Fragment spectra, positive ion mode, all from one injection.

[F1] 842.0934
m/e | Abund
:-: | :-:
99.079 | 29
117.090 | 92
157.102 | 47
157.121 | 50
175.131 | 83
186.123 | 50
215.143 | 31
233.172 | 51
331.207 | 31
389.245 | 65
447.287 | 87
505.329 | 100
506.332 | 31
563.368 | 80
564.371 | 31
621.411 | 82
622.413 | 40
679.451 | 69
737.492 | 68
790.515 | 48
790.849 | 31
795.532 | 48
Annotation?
Fragments with one fitting formula: 157.102 C12H13+. Retention 627 s.

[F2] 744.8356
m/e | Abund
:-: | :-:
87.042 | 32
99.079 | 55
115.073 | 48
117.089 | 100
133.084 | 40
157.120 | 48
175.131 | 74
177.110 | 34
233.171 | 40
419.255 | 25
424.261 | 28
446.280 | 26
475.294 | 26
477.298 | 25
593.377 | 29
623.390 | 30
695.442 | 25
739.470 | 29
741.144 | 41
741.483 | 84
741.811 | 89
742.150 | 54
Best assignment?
Not annotated. Retention 635 s.

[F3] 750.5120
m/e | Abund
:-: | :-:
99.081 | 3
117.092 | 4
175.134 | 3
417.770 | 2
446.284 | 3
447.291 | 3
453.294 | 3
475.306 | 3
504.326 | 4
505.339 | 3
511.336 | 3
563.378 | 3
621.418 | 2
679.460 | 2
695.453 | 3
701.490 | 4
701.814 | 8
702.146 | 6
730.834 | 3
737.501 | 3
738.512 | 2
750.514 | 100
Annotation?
Fragments with one fitting formula: 117.092 C6H13O2+, 99.081 C6H11O+. Retention 721 s.

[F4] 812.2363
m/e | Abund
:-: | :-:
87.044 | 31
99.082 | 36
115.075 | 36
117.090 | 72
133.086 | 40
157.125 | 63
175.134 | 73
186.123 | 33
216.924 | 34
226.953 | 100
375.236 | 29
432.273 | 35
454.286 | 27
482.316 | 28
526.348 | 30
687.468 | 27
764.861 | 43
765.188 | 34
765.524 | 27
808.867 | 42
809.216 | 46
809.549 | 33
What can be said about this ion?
Fragments with one fitting formula: 133.086 C6H13O3+, 87.044 C4H7O2+. Retention 732 s.

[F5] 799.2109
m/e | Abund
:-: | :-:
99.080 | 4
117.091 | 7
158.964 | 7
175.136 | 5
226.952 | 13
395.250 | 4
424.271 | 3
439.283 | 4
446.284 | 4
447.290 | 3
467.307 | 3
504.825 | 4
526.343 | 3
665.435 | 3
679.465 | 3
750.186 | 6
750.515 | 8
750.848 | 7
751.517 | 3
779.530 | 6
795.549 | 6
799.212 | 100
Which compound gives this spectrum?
Fragments with one fitting formula: 117.091 C6H13O2+. Retention 734 s.

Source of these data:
Species: Rattus norvegicus
Mass spectrometer: impact
Preparation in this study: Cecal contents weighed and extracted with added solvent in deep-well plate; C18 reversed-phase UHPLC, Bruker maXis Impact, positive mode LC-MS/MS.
Sample: material: cecal content; method: C18 reversed-phase UHPLC, positive mode, Bruker maXis Impact
Tags: GNPS, Metabolomics
